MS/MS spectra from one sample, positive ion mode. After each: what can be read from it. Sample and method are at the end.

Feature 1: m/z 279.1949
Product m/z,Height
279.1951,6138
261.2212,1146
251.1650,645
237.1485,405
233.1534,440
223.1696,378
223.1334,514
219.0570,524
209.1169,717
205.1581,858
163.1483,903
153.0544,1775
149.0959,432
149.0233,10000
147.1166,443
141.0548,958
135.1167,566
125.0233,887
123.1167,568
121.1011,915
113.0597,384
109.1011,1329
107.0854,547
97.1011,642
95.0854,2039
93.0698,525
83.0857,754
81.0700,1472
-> Ion formula C17H27O3+; adduct and structure open. tR 351 s.

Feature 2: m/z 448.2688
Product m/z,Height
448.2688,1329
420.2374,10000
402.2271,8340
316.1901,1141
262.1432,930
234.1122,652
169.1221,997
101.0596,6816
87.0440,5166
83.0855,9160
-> Ion C25H38NO6+, likely [M+H]+ of C25H37NO6; structure open. tR 364 s.
Peak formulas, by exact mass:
  83.0855 C6H11+
  87.0440 C4H7O2+
  101.0596 C5H9O2+
  169.1221 C10H17O2+
  234.1122 C13H16NO3+
  262.1432 C15H20NO3+
  316.1901 C19H26NO3+
  402.2271 C23H32NO5+
  420.2374 C23H34NO6+
  448.2688 C25H38NO6+ (precursor)

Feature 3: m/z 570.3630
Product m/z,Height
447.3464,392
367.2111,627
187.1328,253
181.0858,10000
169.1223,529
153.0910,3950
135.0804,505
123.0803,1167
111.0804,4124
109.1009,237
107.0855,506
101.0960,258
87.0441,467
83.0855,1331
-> Tentative formulas, best first: C30H52NO9+ (score 0.79, explains 95%). Under C30H52NO9+: fragment formulas: 367.2111 C20H31O6+, 181.0858 C10H13O3+, 169.1223 C10H17O2+, 153.0910 C9H13O2+, 135.0804 C9H11O+, 123.0803 C8H11O+, 111.0804 C7H11O+, 107.0855 C8H11+, 87.0441 C4H7O2+, 83.0855 C6H11+. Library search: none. tR 374 s.

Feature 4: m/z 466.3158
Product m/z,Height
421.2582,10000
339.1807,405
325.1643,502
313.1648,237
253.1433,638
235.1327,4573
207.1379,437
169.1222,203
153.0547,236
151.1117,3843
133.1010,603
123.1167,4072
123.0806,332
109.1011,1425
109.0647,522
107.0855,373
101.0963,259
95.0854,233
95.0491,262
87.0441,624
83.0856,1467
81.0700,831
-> Best ion formula, uncertain: C26H44NO6+. tR 383 s.
Peak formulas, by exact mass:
  81.0700 C6H9+
  83.0856 C6H11+
  87.0441 C4H7O2+
  109.0647 C7H9O+
  109.1011 C8H13+
  123.1167 C9H15+
  133.1010 C10H13+
  151.1117 C10H15O+
  207.1379 C13H19O2+
  235.1327 C14H19O3+
  253.1433 C14H21O4+
  325.1643 C17H25O6+
  339.1807 C18H27O6+
  421.2582 C24H37O6+

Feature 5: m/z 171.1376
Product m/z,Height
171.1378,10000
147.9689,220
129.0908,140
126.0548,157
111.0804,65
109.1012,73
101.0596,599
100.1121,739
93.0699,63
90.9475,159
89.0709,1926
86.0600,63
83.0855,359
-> Ion C10H19O2+, likely [M+H]+ of C10H18O2; structure open. tR 389 s.

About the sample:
Sample origin: Homo sapiens
Acquired on: Q Exactive
Preparation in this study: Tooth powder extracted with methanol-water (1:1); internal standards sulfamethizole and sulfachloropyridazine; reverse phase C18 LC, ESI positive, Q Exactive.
Extract: methanol-water (1:1)
Material: tooth powder
Method: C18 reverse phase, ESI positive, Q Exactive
Clinical group: no disease reported
Dataset: phase2 1000 teeth
MassIVE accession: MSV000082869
